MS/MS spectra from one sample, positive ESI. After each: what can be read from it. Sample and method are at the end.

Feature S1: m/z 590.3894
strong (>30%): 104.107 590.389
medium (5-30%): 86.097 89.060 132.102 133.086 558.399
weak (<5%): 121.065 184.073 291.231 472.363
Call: Formula candidates: C30H56NO10+ 0.80. Under C30H56NO10+: main product ions: 472.363 C26H50NO6+, 291.231 C19H31O2+, 133.086 C6H13O3+, 89.060 C4H9O2+. Eluted at 10.6 min.

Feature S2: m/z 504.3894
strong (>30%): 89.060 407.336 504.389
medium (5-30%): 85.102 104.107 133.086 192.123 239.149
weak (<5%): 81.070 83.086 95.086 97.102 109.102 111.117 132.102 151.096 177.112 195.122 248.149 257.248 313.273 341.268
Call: Tentative composition C27H54NO7+. This spectrum alone may not be enough to confirm it. Eluted at 10.7 min.
Peak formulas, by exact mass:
  m/z 504.389 C27H54NO7+ (precursor)
  m/z 407.336 C22H47O6+
  m/z 313.273 C19H37O3+
  m/z 257.248 C16H33O2+
  m/z 239.149 C10H23O6+
  m/z 192.123 C8H18NO4+
  m/z 109.102 C8H13+
  m/z 97.102 C7H13+
  m/z 95.086 C7H11+
  m/z 85.102 C6H13+
  m/z 83.086 C6H11+
  m/z 81.070 C6H9+

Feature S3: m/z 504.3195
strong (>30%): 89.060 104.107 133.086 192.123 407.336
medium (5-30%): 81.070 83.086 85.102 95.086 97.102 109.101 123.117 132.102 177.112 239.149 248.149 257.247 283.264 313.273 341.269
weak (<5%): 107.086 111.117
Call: Ion formula C22H50NO9S+; adduct and structure open. Likely class: Organic sulfuric acids and derivatives. This scan alone may not settle the call. Eluted at 10.8 min.
Peak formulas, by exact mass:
  m/z 407.336 C22H47O6+
  m/z 341.269 C20H37O4+
  m/z 313.273 C19H37O3+
  m/z 257.247 C16H33O2+
  m/z 248.149 C11H22NO5+
  m/z 239.149 C10H23O6+
  m/z 192.123 C8H18NO4+
  m/z 177.112 C8H17O4+
  m/z 133.086 C6H13O3+
  m/z 123.117 C9H15+
  m/z 111.117 C8H15+
  m/z 109.101 C8H13+
  m/z 97.102 C7H13+
  m/z 95.086 C7H11+
  m/z 89.060 C4H9O2+
  m/z 85.102 C6H13+
  m/z 83.086 C6H11+
  m/z 81.070 C6H9+

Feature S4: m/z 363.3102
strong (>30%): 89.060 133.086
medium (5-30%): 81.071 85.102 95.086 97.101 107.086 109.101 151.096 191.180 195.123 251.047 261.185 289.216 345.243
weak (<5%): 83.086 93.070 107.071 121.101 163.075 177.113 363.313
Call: Tentatively 3,6,9,12-Tetraoxatetracosan-1-ol, CCCCCCCCCCCCOCCOCCOCCOCCO or a related isomer (C20H42O5, [M+H]+). Likely class: Organooxygen compounds. Eluted at 10.8 min.
Possible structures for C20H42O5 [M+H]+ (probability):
  3,6,9,12-Tetraoxatetracosan-1-ol, CCCCCCCCCCCCOCCOCCOCCOCCO: 0.29
  2-[2-[2-[2-(3-methylundecoxy)ethoxy]ethoxy]ethoxy]ethanol, CCCCCCCCC(C)CCOCCOCCOCCOCCO: 0.03
  other: 0.68
Peak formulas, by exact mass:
  m/z 363.313 C20H43O5+ (precursor)
  m/z 195.123 C8H19O5+
  m/z 191.180 C14H23+
  m/z 151.096 C6H15O4+
  m/z 121.101 C9H13+
  m/z 109.101 C8H13+
  m/z 107.086 C8H11+
  m/z 107.071 C4H11O3+
  m/z 97.101 C7H13+
  m/z 95.086 C7H11+
  m/z 93.070 C7H9+
  m/z 85.102 C6H13+
  m/z 83.086 C6H11+
  m/z 81.071 C6H9+

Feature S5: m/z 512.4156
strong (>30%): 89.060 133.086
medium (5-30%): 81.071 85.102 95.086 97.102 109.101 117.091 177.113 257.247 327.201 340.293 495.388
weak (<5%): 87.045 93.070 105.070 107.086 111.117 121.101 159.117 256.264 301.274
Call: Tentatively Dodecylheptaglycol, CCCCCCCCCCCCOCCOCCOCCOCCOCCOCCOCCO or a related isomer (C26H54O8, [M+NH4]+). Likely class: Organooxygen compounds. Eluted at 10.8 min.
Possible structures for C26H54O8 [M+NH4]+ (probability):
  Dodecylheptaglycol, CCCCCCCCCCCCOCCOCCOCCOCCOCCOCCOCCO: 0.68
  other: 0.32
Peak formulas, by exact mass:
  m/z 177.113 C8H17O4+
  m/z 133.086 C6H13O3+
  m/z 117.091 C6H13O2+
  m/z 109.101 C8H13+
  m/z 107.086 C8H11+
  m/z 97.102 C7H13+
  m/z 95.086 C7H11+
  m/z 93.070 C7H9+
  m/z 89.060 C4H9O2+
  m/z 87.045 C4H7O2+
  m/z 85.102 C6H13+
  m/z 81.071 C6H9+

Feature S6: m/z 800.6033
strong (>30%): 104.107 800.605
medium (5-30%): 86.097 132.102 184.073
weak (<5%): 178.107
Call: Tentative composition C48H82NO8+. Eluted at 10.9 min.
Peak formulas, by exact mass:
  m/z 800.605 C48H82NO8+ (precursor)
  m/z 184.073 C9H12O4+•
  m/z 132.102 C6H14NO2+
  m/z 104.107 C5H14NO+
  m/z 86.097 C5H12N+

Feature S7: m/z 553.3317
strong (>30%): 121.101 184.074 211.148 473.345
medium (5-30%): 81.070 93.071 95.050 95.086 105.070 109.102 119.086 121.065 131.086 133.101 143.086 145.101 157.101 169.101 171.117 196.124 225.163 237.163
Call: Fragments with one fitting formula: 171.117 C13H15+, 157.101 C12H13+, 145.101 C11H13+, 143.086 C11H11+, 133.101 C10H13+, 131.086 C10H11+, 121.101 C9H13+, 121.065 C8H9O+, 119.086 C9H11+, 109.102 C8H13+, 105.070 C8H9+, 95.086 C7H11+, 95.050 C6H7O+, 93.071 C7H9+, 81.070 C6H9+. Eluted at 10.9 min.

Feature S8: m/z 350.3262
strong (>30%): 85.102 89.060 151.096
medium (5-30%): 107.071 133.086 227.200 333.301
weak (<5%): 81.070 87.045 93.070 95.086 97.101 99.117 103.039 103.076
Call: Tentatively 2-[2-(2-tridecoxyethoxy)ethoxy]ethanol, CCCCCCCCCCCCCOCCOCCOCCO or a related isomer (C19H40O4, [M+NH4]+). Likely class: Organooxygen compounds. Eluted at 10.9 min.
Possible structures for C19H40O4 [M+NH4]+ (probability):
  2-[2-(2-tridecoxyethoxy)ethoxy]ethanol, CCCCCCCCCCCCCOCCOCCOCCO: 0.56
  other: 0.44
Peak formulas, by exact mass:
  m/z 333.301 C19H41O4+
  m/z 151.096 C6H15O4+
  m/z 107.071 C4H11O3+
  m/z 85.102 C6H13+

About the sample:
Source given for the study: environmental samples
MS platform: Q Exactive
Preparation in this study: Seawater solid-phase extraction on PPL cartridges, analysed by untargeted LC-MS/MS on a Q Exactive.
Extract: PPL solid-phase extraction
Material: coastal sea water DOM
Title: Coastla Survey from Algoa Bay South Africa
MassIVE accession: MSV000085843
